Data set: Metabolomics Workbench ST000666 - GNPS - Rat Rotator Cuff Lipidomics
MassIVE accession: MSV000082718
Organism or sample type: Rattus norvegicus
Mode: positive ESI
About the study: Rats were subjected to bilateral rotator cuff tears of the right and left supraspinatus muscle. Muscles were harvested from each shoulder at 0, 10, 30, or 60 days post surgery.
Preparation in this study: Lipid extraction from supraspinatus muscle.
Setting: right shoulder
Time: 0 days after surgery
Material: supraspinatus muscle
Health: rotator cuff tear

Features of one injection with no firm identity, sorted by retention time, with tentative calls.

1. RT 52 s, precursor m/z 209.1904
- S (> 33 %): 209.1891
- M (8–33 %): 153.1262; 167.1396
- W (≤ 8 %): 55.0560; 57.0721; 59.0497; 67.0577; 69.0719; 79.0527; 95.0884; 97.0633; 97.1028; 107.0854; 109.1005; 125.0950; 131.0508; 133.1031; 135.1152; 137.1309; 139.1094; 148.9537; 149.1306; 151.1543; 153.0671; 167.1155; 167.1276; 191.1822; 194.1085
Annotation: The ion is C14H25O+.

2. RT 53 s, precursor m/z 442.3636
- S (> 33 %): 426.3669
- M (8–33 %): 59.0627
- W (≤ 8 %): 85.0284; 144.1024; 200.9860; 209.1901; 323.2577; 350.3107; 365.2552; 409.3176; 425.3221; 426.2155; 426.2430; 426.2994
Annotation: Formula candidates: C24H48N3O4+, score 0.15.

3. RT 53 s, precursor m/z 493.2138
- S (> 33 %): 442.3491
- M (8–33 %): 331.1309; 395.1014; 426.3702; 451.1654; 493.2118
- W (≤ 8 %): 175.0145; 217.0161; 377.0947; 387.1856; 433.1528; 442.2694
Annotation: Ion formula probably C22H39O8P2+. Another ion of the same compound would help confirm this. Much of the strong signal is not assigned to this ion.

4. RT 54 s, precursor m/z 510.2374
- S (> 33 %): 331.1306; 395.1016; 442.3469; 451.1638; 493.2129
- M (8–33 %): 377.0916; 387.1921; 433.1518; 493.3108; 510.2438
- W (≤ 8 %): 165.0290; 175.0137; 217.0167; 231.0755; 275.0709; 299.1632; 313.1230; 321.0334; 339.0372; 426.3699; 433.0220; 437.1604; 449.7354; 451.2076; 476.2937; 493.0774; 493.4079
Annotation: Ion C22H42NO8P2+, likely [M+NH4]+ of C22H38O8P2; structure open. Estimated probability 0.80.
Peak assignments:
- 217.0167 = C8H11O3P2+
- 395.1016 = C15H25O8P2+
- 433.1518 = C19H31O7P2+ loss of C3H11NO
- 451.1638 = C19H33O8P2+ loss of C3H9N
- 493.2129 = C22H39O8P2+ loss of NH3

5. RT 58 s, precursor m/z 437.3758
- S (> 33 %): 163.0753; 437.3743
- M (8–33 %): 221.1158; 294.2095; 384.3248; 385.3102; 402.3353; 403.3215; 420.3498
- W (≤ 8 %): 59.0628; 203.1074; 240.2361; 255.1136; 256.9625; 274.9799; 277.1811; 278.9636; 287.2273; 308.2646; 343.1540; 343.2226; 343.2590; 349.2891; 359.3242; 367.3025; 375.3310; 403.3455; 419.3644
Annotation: Precursor loses NH3 to 420.3498. Formula candidates: C26H49N2O3+, score 0.86. The first would be C26H48N2O3 as [M+H]+. Assuming C26H49N2O3+: fragments: 419.3644 C26H47N2O2+, 402.3353 C26H44NO2+, 384.3248 C26H42NO+, 221.1158 C13H17O3+, 203.1074 C13H15O2+, 163.0753 C10H11O2+.

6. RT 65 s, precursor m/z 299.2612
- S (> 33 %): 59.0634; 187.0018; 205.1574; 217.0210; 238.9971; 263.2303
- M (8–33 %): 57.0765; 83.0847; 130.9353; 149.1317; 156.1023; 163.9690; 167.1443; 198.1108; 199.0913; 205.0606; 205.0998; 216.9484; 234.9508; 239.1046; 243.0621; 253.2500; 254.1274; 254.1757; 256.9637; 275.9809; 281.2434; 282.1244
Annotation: By mass alone: 83.0847 C6H11+.

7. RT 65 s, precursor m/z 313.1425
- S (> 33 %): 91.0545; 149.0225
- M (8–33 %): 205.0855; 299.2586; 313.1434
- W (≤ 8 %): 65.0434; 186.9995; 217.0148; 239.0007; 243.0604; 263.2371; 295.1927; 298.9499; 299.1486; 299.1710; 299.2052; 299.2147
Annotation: Formula candidates: C19H21O4+, score 0.53. The first would be C19H20O4 as [M+H]+. Assuming C19H21O4+: fragments: 205.0855 C12H13O3+, 149.0225 C8H5O3+, 91.0545 C7H7+.

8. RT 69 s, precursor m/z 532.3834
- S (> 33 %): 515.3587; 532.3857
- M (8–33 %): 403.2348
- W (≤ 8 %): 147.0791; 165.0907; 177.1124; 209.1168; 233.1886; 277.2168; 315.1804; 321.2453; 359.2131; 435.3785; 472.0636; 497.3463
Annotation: Likely CC(C)(C)CC(C)(C)c1ccc(OCCOCCOCCOCCOCCOCCOCCO)cc1 (C28H50O8, [M+NH4]+). Class: Benzene and substituted derivatives. Estimated probability 0.71.
Ranked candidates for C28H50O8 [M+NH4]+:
- CC(C)(C)CC(C)(C)c1ccc(OCCOCCOCCOCCOCCOCCOCCO)cc1: 0.71
- CCCCCC(C)(C)c1ccc(OCCOCCOCCOCCOCCOCCOCCO)cc1: 0.03
- other: 0.26
Peak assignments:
- 165.0907 = C10H13O2+
- 209.1168 = C12H17O3+
- 233.1886 = C16H25O+ from *CCOc1ccc(C(C)(C)CC(C)(C)C)cc1
- 277.2168 = C18H29O2+ from *CCOCCOc1ccc(C(C)(C)CC(C)(C)C)cc1
- 403.2348 = C20H35O8+ from *c1ccc(OCCOCCOCCOCCOCCOCCOCCO)cc1
- 497.3463 = C28H49O7+ loss of H2O + NH3
- 515.3587 = C28H51O8+ loss of NH3
- 532.3857 = precursor

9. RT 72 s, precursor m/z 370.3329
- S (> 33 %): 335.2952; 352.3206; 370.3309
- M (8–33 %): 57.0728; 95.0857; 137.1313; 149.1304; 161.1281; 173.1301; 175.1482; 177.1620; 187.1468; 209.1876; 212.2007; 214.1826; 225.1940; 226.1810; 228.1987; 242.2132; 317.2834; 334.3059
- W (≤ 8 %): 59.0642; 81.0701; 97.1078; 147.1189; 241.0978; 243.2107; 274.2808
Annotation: Ion C22H44NO3+, likely [M+H]+ of C22H43NO3; structure open. Estimated probability 0.76.
Peak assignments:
- 81.0701 = C6H9+
- 95.0857 = C7H11+
- 137.1313 = C10H17+
- 175.1482 = C13H19+
- 187.1468 = C14H19+
- 212.2007 = C13H26NO+
- 226.1810 = C13H24NO2+
- 317.2834 = C22H37O+ loss of 2 H2O + NH3
- 335.2952 = C22H39O2+ loss of H2O + NH3
- 352.3206 = C22H42NO2+ loss of H2O
- 370.3309 = precursor

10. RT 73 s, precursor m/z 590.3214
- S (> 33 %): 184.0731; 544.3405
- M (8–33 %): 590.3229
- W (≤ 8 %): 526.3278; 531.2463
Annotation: Ion formula probably C30H50NNaO7P+.

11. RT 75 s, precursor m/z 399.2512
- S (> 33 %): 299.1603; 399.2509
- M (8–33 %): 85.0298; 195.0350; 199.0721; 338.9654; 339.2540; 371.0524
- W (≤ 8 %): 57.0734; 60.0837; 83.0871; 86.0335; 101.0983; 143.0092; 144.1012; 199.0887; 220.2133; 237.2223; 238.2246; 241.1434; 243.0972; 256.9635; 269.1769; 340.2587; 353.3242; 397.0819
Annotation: C18H39O7P, seen as [M+H]+; assigned to Tri(butoxyethyl)phosphate, CCCCOCCOP(=O)(OCCOCCCC)OCCOCCCC.

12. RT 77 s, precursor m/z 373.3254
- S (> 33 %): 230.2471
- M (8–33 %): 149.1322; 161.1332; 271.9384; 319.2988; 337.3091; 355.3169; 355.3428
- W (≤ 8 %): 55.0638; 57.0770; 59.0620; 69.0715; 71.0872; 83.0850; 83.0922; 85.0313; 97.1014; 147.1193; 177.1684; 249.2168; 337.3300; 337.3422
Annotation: By mass alone: 161.1332 C12H17+, 149.1322 C11H17+.

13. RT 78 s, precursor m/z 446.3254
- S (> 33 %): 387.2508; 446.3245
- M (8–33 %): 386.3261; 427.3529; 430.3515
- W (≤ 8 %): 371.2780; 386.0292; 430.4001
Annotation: Ion formula probably C27H44NO4+. Estimated probability 0.56.
Peak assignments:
- 387.2508 = C24H35O4+ loss of C3H9N
- 446.3245 = precursor

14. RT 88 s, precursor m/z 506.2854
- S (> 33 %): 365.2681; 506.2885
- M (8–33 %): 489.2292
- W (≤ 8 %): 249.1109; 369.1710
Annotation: Ion formula probably C24H45NO8P+. Estimated probability 0.69.
Peak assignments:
- 365.2681 = C22H37O4+
- 506.2885 = precursor

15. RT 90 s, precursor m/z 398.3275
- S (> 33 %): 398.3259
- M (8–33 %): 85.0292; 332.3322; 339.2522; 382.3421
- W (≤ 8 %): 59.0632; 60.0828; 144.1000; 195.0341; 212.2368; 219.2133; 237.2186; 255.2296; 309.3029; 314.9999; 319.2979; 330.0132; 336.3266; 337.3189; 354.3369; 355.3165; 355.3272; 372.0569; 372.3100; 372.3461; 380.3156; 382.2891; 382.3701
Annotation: Ion formula probably C23H44NO4+.
